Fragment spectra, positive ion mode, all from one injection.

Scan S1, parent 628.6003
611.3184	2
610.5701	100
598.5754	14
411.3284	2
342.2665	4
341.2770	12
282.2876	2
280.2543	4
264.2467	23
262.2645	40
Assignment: Ion formula C42H78NO2+; adduct and structure open. A better scan would help confirm this. Retention time: 1415 s.

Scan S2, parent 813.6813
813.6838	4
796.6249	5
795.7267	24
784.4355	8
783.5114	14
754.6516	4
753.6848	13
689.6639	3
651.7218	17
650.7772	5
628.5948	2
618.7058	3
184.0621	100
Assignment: Lipid SM 42:2;O2 (C47H93N2O6P, [M+H]+); chains and positions are not fixed. A better scan would help confirm this. Retention time: 1425 s.
Peaks: 184.0621 C11H8N2O+•; 813.6838 C47H94N2O6P+ precursor

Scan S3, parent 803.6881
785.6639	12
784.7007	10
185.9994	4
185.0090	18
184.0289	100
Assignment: Best ion formula, uncertain: C46H94N2O6P+. The selected precursor is its M+2 isotope peak. Retention time: 1427 s.

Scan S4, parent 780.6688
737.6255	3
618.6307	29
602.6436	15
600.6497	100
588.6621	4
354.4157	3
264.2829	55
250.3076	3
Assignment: Best ion formula, uncertain: C47H90NO7+. Retention time: 1435 s.

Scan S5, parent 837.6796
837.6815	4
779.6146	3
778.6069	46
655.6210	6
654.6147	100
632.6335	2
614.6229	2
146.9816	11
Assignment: Likely the lipid SM 42:1;O2 (C47H95N2O6P, [M+Na]+). Retention time: 1441 s.
Peaks: 146.9816 C2H5NaO4P+; 778.6069 C44H86NNaO6P+ (C3H9N lost); 837.6815 C47H95N2NaO6P+ precursor

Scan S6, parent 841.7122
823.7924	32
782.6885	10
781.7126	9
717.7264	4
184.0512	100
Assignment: Likely the lipid SM 44:2;O2 (C49H97N2O6P, [M+H]+). A better scan would help confirm this. Retention time: 1443 s.

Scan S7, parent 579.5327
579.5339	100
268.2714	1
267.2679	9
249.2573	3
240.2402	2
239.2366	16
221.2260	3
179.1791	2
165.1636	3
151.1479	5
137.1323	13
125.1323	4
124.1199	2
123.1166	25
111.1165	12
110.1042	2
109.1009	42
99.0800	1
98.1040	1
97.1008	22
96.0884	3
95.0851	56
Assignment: Best ion formula, uncertain: C37H71O4+. Retention time: 1445 s.
Peaks: 95.0851 C7H11+; 97.1008 C7H13+; 109.1009 C8H13+; 111.1165 C8H15+; 123.1166 C9H15+; 125.1323 C9H17+; 137.1323 C10H17+; 151.1479 C11H19+; 165.1636 C12H21+; 221.2260 C16H29+; 239.2366 C16H31O+; 249.2573 C18H33+; 267.2679 C18H35O+; 579.5339 C37H71O4+ precursor

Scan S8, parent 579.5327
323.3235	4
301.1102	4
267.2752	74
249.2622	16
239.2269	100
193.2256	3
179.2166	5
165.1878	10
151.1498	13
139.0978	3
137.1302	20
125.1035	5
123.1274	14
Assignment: Ion formula C37H71O4+; adduct and structure open. A better scan would help confirm this. Retention time: 1445 s.

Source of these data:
Sample origin: Homo sapiens
Acquired on: LTQ Velos ETD
Study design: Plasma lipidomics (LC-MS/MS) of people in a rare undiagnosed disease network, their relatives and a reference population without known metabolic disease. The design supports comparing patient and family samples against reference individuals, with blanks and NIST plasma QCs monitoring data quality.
Method: LC-MS/MS lipidomics positive mode
Material: blood plasma
Clinical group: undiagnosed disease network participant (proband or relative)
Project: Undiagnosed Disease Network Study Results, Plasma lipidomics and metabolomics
